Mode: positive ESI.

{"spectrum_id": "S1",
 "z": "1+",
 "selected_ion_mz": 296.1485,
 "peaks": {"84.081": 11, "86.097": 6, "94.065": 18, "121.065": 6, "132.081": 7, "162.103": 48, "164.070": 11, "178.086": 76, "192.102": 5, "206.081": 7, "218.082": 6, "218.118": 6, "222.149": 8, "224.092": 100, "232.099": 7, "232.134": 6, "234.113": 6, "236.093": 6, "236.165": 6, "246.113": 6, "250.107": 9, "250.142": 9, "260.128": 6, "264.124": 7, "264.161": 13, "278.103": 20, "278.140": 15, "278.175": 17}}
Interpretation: By mass alone: 162.103 C9H12N3+, 132.081 C9H10N+, 121.065 C8H9O+, 94.065 C6H8N+, 86.097 C5H12N+, 84.081 C5H10N+. Retention 3.5 min.

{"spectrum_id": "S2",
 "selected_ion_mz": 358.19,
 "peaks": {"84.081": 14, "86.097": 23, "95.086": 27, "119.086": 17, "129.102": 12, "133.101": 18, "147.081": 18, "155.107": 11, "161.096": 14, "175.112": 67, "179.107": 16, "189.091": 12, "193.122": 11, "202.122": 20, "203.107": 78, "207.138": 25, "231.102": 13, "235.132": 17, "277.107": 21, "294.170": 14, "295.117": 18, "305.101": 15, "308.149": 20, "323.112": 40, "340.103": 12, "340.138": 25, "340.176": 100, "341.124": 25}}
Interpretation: Reads as calcium adduct ion (CaC16H32NO5+). Retention 3.7 min.

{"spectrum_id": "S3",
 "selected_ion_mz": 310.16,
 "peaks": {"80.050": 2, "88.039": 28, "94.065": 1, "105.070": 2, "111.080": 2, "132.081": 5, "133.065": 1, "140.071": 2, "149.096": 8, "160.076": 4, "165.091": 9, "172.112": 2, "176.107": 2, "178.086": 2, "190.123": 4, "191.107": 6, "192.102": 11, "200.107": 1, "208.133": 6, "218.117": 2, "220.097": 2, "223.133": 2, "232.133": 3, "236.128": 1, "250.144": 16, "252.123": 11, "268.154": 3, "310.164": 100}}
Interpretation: Reads as calcium adduct ion (CaC11H30N2O3S+). Retention 3.3 min.

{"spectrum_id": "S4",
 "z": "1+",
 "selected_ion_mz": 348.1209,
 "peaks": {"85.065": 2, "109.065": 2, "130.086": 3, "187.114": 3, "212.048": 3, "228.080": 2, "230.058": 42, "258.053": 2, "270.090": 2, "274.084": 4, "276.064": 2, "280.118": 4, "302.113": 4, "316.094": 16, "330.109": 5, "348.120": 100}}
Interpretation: By mass alone: 130.086 C6H12NO2+, 85.065 C5H9O+. Retention 4.0 min.

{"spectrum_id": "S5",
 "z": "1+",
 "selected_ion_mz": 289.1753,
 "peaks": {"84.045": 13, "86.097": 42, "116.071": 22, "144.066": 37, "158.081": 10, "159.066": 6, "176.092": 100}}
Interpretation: By mass alone: 159.066 C7H11O4+, 158.081 C7H12NO3+, 144.066 C6H10NO3+, 116.071 C5H10NO2+, 86.097 C5H12N+, 84.045 C4H6NO+. Retention 3.7 min.

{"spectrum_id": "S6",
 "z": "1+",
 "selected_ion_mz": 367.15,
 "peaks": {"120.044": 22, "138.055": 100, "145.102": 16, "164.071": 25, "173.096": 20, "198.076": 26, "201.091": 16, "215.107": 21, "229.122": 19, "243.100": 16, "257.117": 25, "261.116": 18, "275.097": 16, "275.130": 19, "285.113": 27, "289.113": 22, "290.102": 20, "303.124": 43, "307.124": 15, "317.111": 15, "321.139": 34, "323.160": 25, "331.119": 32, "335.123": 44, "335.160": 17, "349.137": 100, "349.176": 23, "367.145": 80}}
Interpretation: By mass alone: 138.055 C7H8NO2+. Retention 3.9 min.

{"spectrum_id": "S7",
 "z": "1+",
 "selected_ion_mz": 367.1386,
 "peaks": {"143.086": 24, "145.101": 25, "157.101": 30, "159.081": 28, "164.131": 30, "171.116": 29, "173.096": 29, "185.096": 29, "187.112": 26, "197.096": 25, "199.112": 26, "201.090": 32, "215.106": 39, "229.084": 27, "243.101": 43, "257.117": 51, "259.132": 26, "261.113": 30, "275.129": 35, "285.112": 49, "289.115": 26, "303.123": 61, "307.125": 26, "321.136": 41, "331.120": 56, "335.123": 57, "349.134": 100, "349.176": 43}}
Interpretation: By mass alone: 157.101 C12H13+, 143.086 C11H11+. Retention 3.9 min.

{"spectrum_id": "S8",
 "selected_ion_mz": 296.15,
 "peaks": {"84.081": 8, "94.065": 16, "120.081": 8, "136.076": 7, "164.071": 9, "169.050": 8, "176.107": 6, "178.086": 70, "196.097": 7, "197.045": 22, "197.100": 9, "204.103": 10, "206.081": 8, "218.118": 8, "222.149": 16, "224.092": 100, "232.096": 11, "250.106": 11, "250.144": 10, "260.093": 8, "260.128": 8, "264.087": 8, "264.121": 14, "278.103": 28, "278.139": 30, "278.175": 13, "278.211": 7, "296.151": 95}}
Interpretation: By mass alone: 169.050 C8H9O4+, 136.076 C8H10NO+, 120.081 C8H10N+, 94.065 C6H8N+, 84.081 C5H10N+. Retention 3.6 min.

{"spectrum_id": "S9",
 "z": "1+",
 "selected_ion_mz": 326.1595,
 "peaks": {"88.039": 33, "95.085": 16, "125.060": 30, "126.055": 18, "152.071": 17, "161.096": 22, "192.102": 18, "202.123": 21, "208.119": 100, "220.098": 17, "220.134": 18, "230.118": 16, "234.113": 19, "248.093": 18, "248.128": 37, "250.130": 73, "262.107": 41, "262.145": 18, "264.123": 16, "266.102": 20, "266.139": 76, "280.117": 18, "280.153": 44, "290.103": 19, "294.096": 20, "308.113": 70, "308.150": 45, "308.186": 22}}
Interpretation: By mass alone: 152.071 C8H10NO2+, 126.055 C6H8NO2+, 125.060 C7H9O2+, 95.085 C7H11+, 88.039 C3H6NO2+. Retention 3.7 min.

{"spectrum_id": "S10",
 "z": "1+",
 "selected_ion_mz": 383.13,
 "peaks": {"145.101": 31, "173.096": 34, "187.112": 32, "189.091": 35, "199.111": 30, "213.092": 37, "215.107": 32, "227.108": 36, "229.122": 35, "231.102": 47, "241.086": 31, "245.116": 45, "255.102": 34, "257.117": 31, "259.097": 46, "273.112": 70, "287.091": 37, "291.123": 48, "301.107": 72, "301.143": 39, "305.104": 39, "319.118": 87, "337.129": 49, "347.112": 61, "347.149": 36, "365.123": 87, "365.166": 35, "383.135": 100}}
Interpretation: Reads as calcium adduct ion (CaC18H28O4Cl+). Retention 3.9 min.

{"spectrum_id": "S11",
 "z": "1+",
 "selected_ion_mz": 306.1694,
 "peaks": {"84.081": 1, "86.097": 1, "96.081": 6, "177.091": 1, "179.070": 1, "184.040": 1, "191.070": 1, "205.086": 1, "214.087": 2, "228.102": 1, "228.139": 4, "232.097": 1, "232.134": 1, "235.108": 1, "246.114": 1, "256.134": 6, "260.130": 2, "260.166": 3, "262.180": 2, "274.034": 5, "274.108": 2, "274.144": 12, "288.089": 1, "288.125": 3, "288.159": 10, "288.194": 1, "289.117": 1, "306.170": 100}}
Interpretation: By mass alone: 96.081 C6H10N+, 86.097 C5H12N+, 84.081 C5H10N+. Retention 3.6 min.

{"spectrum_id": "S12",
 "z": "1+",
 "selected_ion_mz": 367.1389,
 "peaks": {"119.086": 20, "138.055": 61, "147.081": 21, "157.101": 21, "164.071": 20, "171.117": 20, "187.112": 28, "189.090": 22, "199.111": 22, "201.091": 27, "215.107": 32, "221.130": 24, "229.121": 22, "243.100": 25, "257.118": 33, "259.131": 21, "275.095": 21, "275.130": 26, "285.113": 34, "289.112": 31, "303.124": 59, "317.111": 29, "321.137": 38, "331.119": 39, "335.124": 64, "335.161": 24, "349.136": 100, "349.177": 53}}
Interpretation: By mass alone: 171.117 C13H15+, 157.101 C12H13+, 138.055 C7H8NO2+, 119.086 C9H11+. Retention 3.8 min.

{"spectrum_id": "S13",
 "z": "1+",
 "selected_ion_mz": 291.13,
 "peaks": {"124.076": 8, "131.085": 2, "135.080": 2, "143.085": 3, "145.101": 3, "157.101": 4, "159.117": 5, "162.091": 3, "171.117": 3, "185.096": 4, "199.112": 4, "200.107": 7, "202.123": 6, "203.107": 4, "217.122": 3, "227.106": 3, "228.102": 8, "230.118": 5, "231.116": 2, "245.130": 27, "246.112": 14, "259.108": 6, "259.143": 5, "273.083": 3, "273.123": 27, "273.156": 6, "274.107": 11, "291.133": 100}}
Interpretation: By mass alone: 135.080 C9H11O+, 131.085 C10H11+, 124.076 C7H10NO+. Retention 4.0 min.

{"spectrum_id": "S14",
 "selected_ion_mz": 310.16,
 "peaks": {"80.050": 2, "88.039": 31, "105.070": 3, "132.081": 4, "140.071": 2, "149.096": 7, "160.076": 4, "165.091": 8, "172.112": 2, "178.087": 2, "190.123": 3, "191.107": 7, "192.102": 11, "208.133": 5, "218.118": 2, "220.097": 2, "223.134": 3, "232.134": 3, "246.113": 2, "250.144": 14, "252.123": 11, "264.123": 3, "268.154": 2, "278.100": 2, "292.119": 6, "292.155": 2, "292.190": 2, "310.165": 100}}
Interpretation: Reads as calcium adduct ion (CaC11H30N2O3S+). Retention 3.4 min.

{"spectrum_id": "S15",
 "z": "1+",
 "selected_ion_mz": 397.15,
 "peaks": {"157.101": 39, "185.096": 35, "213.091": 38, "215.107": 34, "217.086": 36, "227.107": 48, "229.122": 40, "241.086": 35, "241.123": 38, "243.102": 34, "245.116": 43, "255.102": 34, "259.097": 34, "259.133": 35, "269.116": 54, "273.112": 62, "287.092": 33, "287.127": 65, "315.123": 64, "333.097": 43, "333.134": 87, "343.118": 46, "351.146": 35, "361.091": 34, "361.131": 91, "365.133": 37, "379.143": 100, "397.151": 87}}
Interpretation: By mass alone: 157.101 C12H13+. Retention 3.9 min.

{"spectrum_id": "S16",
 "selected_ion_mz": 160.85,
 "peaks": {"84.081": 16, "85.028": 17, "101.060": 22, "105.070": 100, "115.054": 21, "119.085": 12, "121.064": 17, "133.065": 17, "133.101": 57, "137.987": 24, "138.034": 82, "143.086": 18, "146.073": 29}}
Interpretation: Unknown. Retention 3.3 min.

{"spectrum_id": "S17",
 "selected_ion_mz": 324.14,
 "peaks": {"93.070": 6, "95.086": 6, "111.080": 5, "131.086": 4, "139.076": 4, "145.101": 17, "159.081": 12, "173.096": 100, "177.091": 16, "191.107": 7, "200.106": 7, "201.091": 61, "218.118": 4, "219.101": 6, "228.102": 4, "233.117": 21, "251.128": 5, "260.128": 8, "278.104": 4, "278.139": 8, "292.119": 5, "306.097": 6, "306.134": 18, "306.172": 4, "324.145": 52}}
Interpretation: Reads as calcium adduct ion (CaC16H27NOCl+). Retention 4.0 min.

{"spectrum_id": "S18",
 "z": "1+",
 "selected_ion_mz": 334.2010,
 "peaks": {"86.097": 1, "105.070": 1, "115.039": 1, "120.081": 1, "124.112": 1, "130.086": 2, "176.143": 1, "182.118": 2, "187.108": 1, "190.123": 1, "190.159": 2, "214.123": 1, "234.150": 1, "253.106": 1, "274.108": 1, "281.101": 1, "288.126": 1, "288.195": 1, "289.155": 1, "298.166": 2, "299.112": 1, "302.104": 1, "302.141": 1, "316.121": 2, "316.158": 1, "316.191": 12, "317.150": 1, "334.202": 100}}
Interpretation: By mass alone: 130.086 C6H12NO2+, 124.112 C8H14N+, 120.081 C8H10N+, 115.039 C5H7O3+, 105.070 C8H9+, 86.097 C5H12N+. Retention 3.9 min.

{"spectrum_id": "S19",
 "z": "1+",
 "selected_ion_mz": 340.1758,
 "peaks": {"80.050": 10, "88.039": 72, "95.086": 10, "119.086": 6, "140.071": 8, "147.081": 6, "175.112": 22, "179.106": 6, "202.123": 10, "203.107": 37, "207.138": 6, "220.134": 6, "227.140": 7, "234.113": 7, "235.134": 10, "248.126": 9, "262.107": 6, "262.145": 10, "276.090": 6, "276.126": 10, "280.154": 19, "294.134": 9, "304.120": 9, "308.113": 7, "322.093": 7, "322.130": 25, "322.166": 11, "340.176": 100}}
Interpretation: By mass alone: 140.071 C7H10NO2+, 119.086 C9H11+, 95.086 C7H11+, 88.039 C3H6NO2+, 80.050 C5H6N+. Retention 3.8 min.

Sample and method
Source given for the study: environmental samples
Mass spectrometer: Q Exactive
Preparation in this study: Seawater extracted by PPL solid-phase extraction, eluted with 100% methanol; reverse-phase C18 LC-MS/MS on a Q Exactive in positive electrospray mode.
Latitude and longitude as deposited: 34.85 N, 121.55 W
Extract: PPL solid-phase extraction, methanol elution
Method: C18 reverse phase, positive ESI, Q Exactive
Material: seawater dissolved organic matter
Dataset: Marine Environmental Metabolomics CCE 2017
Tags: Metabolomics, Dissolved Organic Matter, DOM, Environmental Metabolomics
